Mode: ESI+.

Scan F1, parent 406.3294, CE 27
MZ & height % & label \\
360.3211 & 100 & C22H43NNaO+ (CH2O2 lost) \\
406.3263 & 59 & precursor \\
What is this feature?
Tentative composition C23H45NNaO3+. This scan alone may not settle the call. RT = 347 s

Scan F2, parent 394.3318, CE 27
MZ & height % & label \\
86.0960 & 88 & C5H12N+ \\
89.0593 & 3 &  \\
95.0850 & 4 &  \\
109.1004 & 3 &  \\
132.1011 & 100 & C6H14NO2+ \\
195.1213 & 6 &  \\
348.3234 & 6 & C23H42NO+ (CH2O2 lost) \\
353.2636 & 19 &  \\
377.2595 & 3 &  \\
Identity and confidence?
A weak lead: FA 18:2 amide of leucine, C24H43NO3, [M+H]+. RT = 347 s

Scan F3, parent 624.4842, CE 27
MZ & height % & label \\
81.0694 & 17 & C6H9+ \\
95.0850 & 21 & C7H11+ \\
121.1005 & 18 & C9H13+ \\
125.0953 & 24 & C8H13O+ \\
149.1316 & 20 & C11H17+ \\
151.1108 & 30 & C10H15O+ \\
161.1314 & 24 & C12H17+ \\
189.1110 & 26 & C9H17O4+ \\
277.2143 & 100 & C18H29O2+ \\
295.2245 & 18 & C18H31O3+ \\
Which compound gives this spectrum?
Tentative composition C36H66NO7+. RT = 347 s

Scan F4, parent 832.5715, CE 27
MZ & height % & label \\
184.0721 & 100 & C5H15NO4P+ \\
649.4417 & 4 & C34H66O9P+ \\
Annotation?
Tentative composition C44H83NO11P+. Class: Glycerophospholipids. RT = 348 s

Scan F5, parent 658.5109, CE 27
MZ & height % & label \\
87.0434 & 8 & C4H7O2+ \\
89.0593 & 86 & C4H9O2+ \\
131.0694 & 7 & C6H11O3+ \\
133.0851 & 100 & C6H13O3+ \\
177.1111 & 35 & C8H17O4+ \\
221.1364 & 6 & C10H21O5+ \\
328.8328 & 9 &  \\
455.1652 & 9 &  \\
459.2773 & 24 & C20H43O11+ \\
523.1541 & 6 &  \\
Best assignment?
C33H72NO11+; most likely C33H68O11 as [M+NH4]+. No structure assigned. Class: Organooxygen compounds. RT = 348 s.
Structure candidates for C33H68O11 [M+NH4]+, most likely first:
- C13-Alcohol-10-ethoxylate, CCCCCCCCCCCCCOCCOCCOCCOCCOCCOCCOCCOCCOCCOCCO (0.23)
- CCCCCCCCCCCC(C)OCCOCCOCCOCCOCCOCCOCCOCCOCCOCCO (0.20)
- CC(C)CCCCCCCCCCOCCOCCOCCOCCOCCOCCOCCOCCOCCOCCO (0.05)
- something else (0.52)

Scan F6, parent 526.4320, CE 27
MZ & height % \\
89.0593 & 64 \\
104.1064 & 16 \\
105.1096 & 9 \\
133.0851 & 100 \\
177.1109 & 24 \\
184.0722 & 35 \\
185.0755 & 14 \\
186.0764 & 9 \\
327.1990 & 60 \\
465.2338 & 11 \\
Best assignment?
By mass alone: 133.0851 C6H13O3+, 104.1064 C5H14NO+, 89.0593 C4H9O2+. RT = 348 s

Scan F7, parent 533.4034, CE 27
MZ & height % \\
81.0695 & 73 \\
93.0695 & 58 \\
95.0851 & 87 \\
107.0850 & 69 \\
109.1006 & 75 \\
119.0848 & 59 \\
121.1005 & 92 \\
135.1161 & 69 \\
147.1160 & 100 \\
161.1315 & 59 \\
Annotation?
C32H54NO5+; most likely C32H50O5 as [M+NH4]+. No structure assigned. The selected precursor is its M+1 isotope peak. RT = 349 s

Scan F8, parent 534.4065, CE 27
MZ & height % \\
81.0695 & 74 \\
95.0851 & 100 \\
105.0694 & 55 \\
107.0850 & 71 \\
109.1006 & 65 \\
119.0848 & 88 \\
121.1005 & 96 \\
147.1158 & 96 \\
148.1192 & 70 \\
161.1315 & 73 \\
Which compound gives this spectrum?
Tentative composition C32H54NO5+. The selected precursor is its M+2 isotope peak. RT = 349 s

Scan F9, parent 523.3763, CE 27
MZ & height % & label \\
463.3517 & 100 & C30H48NaO2+ (C2H4O2 lost) \\
523.3725 & 29 & precursor \\
Identity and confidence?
C32H52NaO4+; most likely C32H52O4 as [M+Na]+. No structure assigned. This scan alone may not settle the call. RT = 351 s

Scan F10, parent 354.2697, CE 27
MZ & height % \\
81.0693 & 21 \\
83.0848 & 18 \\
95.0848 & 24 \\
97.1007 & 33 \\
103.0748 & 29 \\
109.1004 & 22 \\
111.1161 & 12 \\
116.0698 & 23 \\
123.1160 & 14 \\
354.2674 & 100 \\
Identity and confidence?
Tentative composition C19H38NaO4+. The selected precursor is its M+1 isotope peak. RT = 352 s

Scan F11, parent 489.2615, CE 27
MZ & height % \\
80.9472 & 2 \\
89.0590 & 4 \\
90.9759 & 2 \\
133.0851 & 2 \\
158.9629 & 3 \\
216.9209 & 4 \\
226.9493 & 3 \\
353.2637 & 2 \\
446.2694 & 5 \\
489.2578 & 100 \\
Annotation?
By mass alone: 133.0851 C6H13O3+, 89.0590 C4H9O2+. RT = 352 s

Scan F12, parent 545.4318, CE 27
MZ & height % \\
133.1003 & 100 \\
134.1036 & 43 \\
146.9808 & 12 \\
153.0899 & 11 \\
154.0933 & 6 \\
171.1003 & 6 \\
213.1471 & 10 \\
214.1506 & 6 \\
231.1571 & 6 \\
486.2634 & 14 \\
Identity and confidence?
By mass alone: 171.1003 C9H15O3+, 133.1003 C10H13+. RT = 354 s

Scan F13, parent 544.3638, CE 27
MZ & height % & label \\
91.0537 & 3 &  \\
133.1003 & 100 & C10H13+ \\
146.9809 & 9 &  \\
147.0795 & 5 & C10H11O+ \\
153.0900 & 14 & C9H13O2+ \\
171.1004 & 5 & C9H15O3+ \\
213.1471 & 13 & C12H21O3+ \\
231.1574 & 5 & C12H23O4+ \\
339.2868 & 4 & C21H39O3+ \\
485.2605 & 13 &  \\
What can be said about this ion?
Tentative composition C32H50NO6+. RT = 354 s

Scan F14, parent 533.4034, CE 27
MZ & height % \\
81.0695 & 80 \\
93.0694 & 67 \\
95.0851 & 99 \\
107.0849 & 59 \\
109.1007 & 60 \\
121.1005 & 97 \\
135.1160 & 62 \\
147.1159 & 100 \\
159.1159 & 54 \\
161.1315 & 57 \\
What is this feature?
C32H54NO5+; most likely C32H50O5 as [M+NH4]+. No structure assigned. The selected precursor is its M+1 isotope peak. RT = 356 s

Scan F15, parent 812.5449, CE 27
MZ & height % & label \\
86.0960 & 4 &  \\
184.0720 & 100 & C5H15NO4P+ \\
Best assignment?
Likely the lipid PC 36:5;O2 (C44H78NO10P, [M+H]+). RT = 357 s

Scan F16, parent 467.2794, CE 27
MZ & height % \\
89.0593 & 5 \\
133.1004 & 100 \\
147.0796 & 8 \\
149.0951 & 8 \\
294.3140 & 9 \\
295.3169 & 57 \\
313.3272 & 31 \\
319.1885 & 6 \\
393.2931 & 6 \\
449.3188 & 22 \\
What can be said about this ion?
Tentative composition C29H39O5+. Another ion of the same compound would help confirm this. The spectrum may be mixed. RT = 358 s

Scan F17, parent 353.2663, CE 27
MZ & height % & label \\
80.9473 & 14 &  \\
81.0694 & 12 & C6H9+ \\
95.0850 & 26 & C7H11+ \\
107.0848 & 14 & C8H11+ \\
109.1007 & 26 & C8H13+ \\
121.1003 & 13 & C9H13+ \\
123.1159 & 18 & C9H15+ \\
209.1160 & 15 &  \\
237.1105 & 35 &  \\
353.2635 & 100 & precursor \\
What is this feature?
Tentative composition C19H38NaO4+. RT = 359 s

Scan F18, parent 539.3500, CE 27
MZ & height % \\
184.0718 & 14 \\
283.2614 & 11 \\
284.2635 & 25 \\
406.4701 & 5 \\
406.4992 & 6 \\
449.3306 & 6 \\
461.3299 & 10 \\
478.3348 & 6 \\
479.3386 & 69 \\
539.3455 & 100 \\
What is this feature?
Ion formula C32H52KO4+; adduct and structure open. Another ion of the same compound would help confirm this. RT = 360 s

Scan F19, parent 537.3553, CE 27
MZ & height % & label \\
447.3203 & 5 & C29H44NaO2+ (C3H6O3 lost) \\
459.3201 & 23 & C30H44NaO2+ (C2H6O3 lost) \\
477.3304 & 100 & C30H46NaO3+ (C2H4O2 lost) \\
537.3519 & 22 & precursor \\
What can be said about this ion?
Tentative composition C32H50NaO5+. RT = 361 s.
Structure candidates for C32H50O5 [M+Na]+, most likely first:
- Alisol B 23-acetate, CC(=O)OC(CC(C)C1=C2CC(O)C3C4(C)CCC(=O)C(C)(C)C4CCC3(C)C2(C)CC1)C1OC1(C)C (0.37)
- Integracide B, C=C(CCC(C)C1CC=C2C3=C(C(O)C(OC(C)=O)C21C)C1(C)CC(O)C(O)C(C)(C)C1CC3)C(C)C (0.09)
- something else (0.54)

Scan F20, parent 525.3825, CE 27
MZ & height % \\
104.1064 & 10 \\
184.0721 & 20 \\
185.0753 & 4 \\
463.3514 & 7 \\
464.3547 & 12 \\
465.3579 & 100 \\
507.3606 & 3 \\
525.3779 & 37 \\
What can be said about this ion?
Ion formula C32H52NaO4+; adduct and structure open. The selected precursor is its M+2 isotope peak. RT = 361 s

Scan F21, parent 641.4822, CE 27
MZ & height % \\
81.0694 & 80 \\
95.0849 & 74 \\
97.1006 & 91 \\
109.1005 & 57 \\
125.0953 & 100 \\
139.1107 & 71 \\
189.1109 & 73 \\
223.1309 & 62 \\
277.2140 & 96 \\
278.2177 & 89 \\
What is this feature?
By mass alone: 139.1107 C9H15O+, 125.0953 C8H13O+, 109.1005 C8H13+, 97.1006 C7H13+, 95.0849 C7H11+, 81.0694 C6H9+. Ranked ion formulas (unconfirmed): C33H69O11+ 0.28. RT = 361 s

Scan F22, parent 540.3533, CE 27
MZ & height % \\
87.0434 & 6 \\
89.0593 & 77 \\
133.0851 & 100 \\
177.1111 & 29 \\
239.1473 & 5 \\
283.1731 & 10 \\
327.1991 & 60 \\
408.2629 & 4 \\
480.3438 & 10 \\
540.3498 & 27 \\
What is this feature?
Ranked ion formulas (unconfirmed): C29H50NO8+ 0.86. Assuming C29H50NO8+: assigned ions: 327.1991 C14H31O8+, 283.1731 C12H27O7+, 239.1473 C10H23O6+, 87.0434 C4H7O2+. RT = 361 s

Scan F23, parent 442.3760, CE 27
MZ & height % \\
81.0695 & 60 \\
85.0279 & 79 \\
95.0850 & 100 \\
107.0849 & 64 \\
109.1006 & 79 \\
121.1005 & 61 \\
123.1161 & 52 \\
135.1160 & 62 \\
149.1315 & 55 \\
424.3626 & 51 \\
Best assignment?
Ion formula C30H49O2+; adduct and structure open. Class: Prenol lipids. The selected precursor is its M+1 isotope peak. RT = 363 s

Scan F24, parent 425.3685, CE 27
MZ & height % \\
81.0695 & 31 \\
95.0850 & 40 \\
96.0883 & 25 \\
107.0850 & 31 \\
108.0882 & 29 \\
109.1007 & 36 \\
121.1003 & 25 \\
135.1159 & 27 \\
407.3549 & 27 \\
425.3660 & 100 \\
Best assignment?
Losses from the precursor: H2O to 407.3549. By mass alone: 135.1159 C10H15+, 121.1003 C9H13+, 109.1007 C8H13+, 107.0850 C8H11+, 95.0850 C7H11+, 81.0695 C6H9+. RT = 363 s

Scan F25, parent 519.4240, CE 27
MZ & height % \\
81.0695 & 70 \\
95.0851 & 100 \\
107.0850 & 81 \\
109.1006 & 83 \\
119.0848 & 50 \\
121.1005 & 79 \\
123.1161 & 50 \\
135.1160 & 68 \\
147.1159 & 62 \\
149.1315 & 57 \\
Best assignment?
C32H56NO4+; most likely C32H52O4 as [M+NH4]+. No structure assigned. The selected precursor is its M+1 isotope peak. RT = 363 s

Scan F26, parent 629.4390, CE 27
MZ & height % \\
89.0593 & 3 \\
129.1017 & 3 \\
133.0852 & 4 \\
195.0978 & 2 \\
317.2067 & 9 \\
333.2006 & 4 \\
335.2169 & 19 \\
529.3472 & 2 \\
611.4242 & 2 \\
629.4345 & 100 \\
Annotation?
By mass alone: 133.0852 C6H13O3+, 129.1017 C6H13N2O+, 89.0593 C4H9O2+. RT = 363 s

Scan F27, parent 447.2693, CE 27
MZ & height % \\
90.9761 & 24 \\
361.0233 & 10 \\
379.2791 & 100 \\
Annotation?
Ranked ion formulas (unconfirmed): C21H39N2O8+ 0.21. RT = 363 s

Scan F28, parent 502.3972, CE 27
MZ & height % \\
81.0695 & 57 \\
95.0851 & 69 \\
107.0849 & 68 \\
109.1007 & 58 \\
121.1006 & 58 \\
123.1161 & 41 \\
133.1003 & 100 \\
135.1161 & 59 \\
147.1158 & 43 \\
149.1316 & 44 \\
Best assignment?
Ion formula C32H53O4+; adduct and structure open. Class: Prenol lipids. The selected precursor is its M+1 isotope peak. RT = 363 s

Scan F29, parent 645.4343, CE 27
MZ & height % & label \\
133.0848 & 6 &  \\
165.0511 & 9 & C7H10NaO3+ \\
180.1110 & 8 &  \\
191.1028 & 21 & C10H16NaO2+ \\
195.0979 & 14 & C9H16NaO3+ \\
221.1132 & 62 & C11H18NaO3+ \\
263.1234 & 100 & C13H20NaO4+ \\
333.2011 & 36 & C18H30NaO4+ \\
334.2084 & 8 &  \\
335.2167 & 15 & C18H32NaO4+ \\
Annotation?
Tentative composition C36H62NaO8+. Another ion of the same compound would help confirm this. RT = 364 s

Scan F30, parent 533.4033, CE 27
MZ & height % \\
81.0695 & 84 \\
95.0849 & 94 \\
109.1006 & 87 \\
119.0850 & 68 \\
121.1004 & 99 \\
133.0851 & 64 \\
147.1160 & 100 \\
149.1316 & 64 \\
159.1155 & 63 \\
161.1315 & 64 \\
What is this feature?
C32H54NO5+; most likely C32H50O5 as [M+NH4]+. No structure assigned. The selected precursor is its M+1 isotope peak. RT = 365 s

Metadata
Organism or sample type: Helicoverpa armigera
Mass spectrometer: Thermo Fusion Tribrid Orbitrap
Medium: artificial diet
Material: whole larvae
Time: early response (0.5-6 h)
Method: positive mode
Treatment: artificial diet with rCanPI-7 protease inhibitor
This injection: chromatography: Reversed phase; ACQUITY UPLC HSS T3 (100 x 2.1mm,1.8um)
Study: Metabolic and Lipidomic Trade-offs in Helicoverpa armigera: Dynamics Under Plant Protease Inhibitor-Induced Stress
